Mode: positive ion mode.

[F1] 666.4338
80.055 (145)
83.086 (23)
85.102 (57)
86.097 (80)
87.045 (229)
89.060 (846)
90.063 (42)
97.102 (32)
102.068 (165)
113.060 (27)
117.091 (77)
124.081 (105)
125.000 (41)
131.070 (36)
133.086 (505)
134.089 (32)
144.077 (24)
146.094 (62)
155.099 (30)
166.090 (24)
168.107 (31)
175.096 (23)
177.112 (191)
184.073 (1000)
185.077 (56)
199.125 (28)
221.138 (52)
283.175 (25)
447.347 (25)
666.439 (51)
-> A weak lead: PC 25:1;O2, C33H64NO10P, [M+H]+. (p = 0.52). Eluted at 5.5 min.
Peak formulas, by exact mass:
85.102: C6H13+
86.097: C5H12N+
87.045: C4H7O2+
89.060: C4H9O2+
117.091: C6H13O2+
125.000: C2H6O4P+
133.086: C6H13O3+
177.112: C8H17O4+
184.073: C5H15NO4P+
221.138: C10H21O5+
666.439: C33H65NO10P+ (precursor)

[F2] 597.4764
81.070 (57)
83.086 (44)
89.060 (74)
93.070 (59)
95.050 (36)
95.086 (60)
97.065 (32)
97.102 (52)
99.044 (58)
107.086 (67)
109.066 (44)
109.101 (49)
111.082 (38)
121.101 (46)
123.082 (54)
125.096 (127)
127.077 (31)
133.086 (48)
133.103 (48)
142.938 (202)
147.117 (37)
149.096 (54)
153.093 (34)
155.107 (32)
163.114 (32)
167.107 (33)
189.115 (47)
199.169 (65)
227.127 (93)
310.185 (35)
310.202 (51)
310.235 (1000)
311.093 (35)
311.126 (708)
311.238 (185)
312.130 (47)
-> By mass alone: 125.096 C8H13O+, 107.086 C8H11+, 99.044 C5H7O2+, 97.102 C7H13+, 95.086 C7H11+, 93.070 C7H9+, 89.060 C4H9O2+, 81.070 C6H9+. No formula scored well. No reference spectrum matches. Eluted at 4.9 min.

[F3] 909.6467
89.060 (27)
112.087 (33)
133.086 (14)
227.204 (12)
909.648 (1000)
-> Ion formula probably C46H94NaO15+. This ion alone may not settle the call. Eluted at 6.3 min.

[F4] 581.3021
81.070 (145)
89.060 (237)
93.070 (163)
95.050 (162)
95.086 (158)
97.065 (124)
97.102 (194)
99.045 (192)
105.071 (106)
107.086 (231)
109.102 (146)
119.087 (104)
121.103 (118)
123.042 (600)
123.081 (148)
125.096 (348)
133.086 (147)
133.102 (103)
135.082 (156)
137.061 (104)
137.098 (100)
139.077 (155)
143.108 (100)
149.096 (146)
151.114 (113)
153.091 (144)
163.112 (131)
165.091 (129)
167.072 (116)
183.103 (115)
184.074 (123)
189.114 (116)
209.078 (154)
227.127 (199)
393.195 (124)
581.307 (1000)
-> By mass alone: 163.112 C11H15O+, 133.086 C6H13O3+, 125.096 C8H13O+, 123.081 C8H11O+, 109.102 C8H13+, 107.086 C8H11+, 99.045 C5H7O2+, 97.102 C7H13+, 97.065 C6H9O+, 95.086 C7H11+, 95.050 C6H7O+, 93.070 C7H9+, 89.060 C4H9O2+, 81.070 C6H9+. Possible markers: 133.086 (polyethylene glycol unit), 89.060 (polyethylene glycol unit). No formula scored well. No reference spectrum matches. Eluted at 4.5 min.

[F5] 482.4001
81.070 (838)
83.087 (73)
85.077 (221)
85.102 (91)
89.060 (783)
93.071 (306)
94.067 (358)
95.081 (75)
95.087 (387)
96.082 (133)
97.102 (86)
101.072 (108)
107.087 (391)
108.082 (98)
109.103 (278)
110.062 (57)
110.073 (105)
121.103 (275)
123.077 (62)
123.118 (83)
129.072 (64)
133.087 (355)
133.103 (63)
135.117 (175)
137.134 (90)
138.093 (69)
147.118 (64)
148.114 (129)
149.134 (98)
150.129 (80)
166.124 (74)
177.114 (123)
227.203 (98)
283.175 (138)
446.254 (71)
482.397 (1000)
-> By mass alone: 135.117 C10H15+, 89.060 C4H9O2+, 81.070 C6H9+. Possible markers: 89.060 (polyethylene glycol unit). No formula scored well. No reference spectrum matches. Eluted at 6.9 min.

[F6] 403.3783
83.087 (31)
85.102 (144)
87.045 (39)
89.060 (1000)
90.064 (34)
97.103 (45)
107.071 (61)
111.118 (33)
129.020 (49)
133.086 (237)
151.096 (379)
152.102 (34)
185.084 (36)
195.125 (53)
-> Tentatively 2-[2-(2-octadecoxyethoxy)ethoxy]ethanol, CCCCCCCCCCCCCCCCCCOCCOCCOCCO or a related isomer (C24H50O4, [M+H]+). Class: Organooxygen compounds. (p = 0.58). Eluted at 6.4 min.
Peak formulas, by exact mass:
85.102: C6H13+
107.071: C4H11O3+
151.096: C6H15O4+
Possible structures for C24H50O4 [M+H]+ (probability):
2-[2-(2-octadecoxyethoxy)ethoxy]ethanol, CCCCCCCCCCCCCCCCCCOCCOCCOCCO: 58%
CC(C)CCCCCCCCCCCCCCCOCCOCCOCCO (in silico): 4%
not listed: 38%

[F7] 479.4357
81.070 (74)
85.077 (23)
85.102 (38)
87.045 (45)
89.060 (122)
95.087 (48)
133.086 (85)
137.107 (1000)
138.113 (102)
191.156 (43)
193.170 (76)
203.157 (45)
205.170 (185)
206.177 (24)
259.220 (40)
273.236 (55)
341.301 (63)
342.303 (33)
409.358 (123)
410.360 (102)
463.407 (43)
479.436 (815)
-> By mass alone: 137.107 C8H13N2+, 133.086 C6H13O3+, 89.060 C4H9O2+, 81.070 C6H9+. Candidate ion formulas, none certain: C33H55N2+ (46% of fragment height). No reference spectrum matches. Eluted at 6.8 min.

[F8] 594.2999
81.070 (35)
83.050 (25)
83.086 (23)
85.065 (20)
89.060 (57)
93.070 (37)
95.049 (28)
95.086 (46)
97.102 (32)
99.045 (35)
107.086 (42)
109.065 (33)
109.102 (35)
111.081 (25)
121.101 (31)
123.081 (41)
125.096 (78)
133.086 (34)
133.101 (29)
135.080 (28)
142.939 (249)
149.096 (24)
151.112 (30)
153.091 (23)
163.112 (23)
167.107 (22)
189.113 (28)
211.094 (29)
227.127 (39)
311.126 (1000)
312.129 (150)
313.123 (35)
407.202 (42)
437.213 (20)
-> By mass alone: 125.096 C8H13O+, 89.060 C4H9O2+. No formula scored well. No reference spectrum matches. Eluted at 4.9 min.

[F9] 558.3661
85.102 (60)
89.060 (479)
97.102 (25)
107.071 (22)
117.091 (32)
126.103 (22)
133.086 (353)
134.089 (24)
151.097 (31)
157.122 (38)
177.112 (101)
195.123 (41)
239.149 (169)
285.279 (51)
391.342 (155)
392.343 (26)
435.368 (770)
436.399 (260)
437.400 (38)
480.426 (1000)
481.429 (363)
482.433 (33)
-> Ion formula C26H56NO9S+; adduct and structure open. This ion alone may not settle the call. (p = 0.95). Eluted at 6.1 min.
Peak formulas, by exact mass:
85.102: C6H13+
89.060: C4H9O2+
133.086: C6H13O3+
177.112: C8H17O4+
195.123: C8H19O5+
239.149: C10H23O6+
285.279: C18H37O2+
391.342: C22H47O5+
435.368: C24H51O6+

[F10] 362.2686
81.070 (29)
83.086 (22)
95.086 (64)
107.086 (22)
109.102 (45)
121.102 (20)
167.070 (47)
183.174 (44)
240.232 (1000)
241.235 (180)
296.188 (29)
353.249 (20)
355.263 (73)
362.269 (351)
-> Candidate ion formulas, none certain: C22H36NO3+ (74% of fragment height). If C22H36NO3+: peaks explained: 240.232 C15H30NO+, 183.174 C12H23O+, 167.070 C9H11O3+, 109.102 C8H13+, 95.086 C7H11+. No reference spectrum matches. Eluted at 4.3 min.

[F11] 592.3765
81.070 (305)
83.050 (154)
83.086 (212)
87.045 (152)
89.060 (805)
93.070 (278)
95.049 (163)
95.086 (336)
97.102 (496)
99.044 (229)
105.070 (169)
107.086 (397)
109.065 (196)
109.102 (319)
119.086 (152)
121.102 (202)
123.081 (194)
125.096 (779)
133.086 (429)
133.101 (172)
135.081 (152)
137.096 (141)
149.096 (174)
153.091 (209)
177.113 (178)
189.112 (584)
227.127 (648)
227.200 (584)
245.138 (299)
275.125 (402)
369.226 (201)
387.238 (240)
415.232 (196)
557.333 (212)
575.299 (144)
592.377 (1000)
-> By mass alone: 149.096 C10H13O+, 135.081 C9H11O+, 133.101 C10H13+, 133.086 C6H13O3+, 125.096 C8H13O+, 123.081 C8H11O+, 121.102 C9H13+, 119.086 C9H11+, 109.102 C8H13+, 109.065 C7H9O+, 107.086 C8H11+, 105.070 C8H9+, 99.044 C5H7O2+, 97.102 C7H13+, 95.086 C7H11+, 95.049 C6H7O+, 93.070 C7H9+, 89.060 C4H9O2+, 87.045 C4H7O2+, 83.086 C6H11+, 83.050 C5H7O+, 81.070 C6H9+. Possible markers: 133.086 (polyethylene glycol unit), 89.060 (polyethylene glycol unit). No formula scored well. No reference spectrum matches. Eluted at 5.1 min.

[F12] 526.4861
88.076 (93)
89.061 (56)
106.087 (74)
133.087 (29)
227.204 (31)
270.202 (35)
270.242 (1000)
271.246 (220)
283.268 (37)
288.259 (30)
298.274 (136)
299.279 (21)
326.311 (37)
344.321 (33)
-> By mass alone: 106.087 C4H12NO2+, 88.076 C4H10NO+. No formula scored well. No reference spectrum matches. Eluted at 7.2 min.

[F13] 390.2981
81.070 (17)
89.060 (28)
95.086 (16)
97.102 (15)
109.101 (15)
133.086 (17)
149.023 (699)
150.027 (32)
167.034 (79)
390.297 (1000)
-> Ion formula C22H41NNaO3+; adduct and structure open. This ion alone may not settle the call. Eluted at 5.4 min.

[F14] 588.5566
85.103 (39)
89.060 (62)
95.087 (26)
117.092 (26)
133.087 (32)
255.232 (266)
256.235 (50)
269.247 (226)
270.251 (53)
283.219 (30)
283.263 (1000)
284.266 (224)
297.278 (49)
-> A weak lead: MG 32:0;O, C35H70O5, [M+NH4]+. (p = 0.53). Eluted at 6.9 min.
Peak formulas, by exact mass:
255.232: C16H31O2+
269.247: C17H33O2+
283.263: C18H35O2+
297.278: C19H37O2+

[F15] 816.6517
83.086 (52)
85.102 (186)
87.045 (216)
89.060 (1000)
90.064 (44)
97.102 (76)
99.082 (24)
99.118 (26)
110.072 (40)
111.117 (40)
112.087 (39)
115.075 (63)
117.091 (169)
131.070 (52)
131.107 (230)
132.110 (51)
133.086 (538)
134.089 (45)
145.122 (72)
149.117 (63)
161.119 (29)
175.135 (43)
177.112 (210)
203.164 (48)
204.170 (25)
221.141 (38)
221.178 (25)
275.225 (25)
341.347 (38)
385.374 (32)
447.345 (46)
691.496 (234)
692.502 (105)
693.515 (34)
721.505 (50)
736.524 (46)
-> By mass alone: 149.117 C7H17O3+, 133.086 C6H13O3+, 131.107 C7H15O2+, 131.070 C6H11O3+, 117.091 C6H13O2+, 115.075 C6H11O2+, 97.102 C7H13+, 89.060 C4H9O2+, 87.045 C4H7O2+, 85.102 C6H13+, 83.086 C6H11+. Possible markers: 133.086 (polyethylene glycol unit), 89.060 (polyethylene glycol unit). No formula scored well. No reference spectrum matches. Eluted at 6.4 min.

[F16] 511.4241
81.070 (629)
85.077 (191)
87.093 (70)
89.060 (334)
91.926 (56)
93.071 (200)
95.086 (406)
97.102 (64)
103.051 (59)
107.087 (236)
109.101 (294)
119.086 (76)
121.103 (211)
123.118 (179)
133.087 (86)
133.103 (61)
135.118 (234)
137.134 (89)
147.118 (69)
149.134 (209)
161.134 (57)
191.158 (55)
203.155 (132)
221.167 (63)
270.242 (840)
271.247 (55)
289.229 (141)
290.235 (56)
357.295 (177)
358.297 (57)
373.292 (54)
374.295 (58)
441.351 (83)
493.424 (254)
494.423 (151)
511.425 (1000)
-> By mass alone: 119.086 C9H11+, 109.101 C8H13+, 95.086 C7H11+, 89.060 C4H9O2+, 81.070 C6H9+. Possible markers: 89.060 (polyethylene glycol unit). No formula scored well. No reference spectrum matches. Eluted at 6.9 min.

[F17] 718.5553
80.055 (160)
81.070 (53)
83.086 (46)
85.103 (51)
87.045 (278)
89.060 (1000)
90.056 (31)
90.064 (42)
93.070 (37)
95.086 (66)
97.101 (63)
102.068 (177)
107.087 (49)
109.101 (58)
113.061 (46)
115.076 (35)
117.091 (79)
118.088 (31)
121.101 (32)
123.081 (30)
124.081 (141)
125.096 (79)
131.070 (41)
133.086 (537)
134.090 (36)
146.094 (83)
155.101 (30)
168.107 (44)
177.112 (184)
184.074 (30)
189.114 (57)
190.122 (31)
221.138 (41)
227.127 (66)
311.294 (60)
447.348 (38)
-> By mass alone: 133.086 C6H13O3+, 125.096 C8H13O+, 117.091 C6H13O2+, 109.101 C8H13+, 97.101 C7H13+, 95.086 C7H11+, 89.060 C4H9O2+, 87.045 C4H7O2+, 81.070 C6H9+. Possible markers: 133.086 (polyethylene glycol unit), 89.060 (polyethylene glycol unit). No formula scored well. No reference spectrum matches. Eluted at 5.2 min.

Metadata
Listed for the study as a whole: Homo sapiens, environmental samples
Acquired on: Orbitrap (Q-Exactive)
Study design: Runs are organised into five groups on two plates, with blanks and QC runs.
Preparation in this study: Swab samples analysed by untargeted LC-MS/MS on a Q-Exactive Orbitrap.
Material: swab
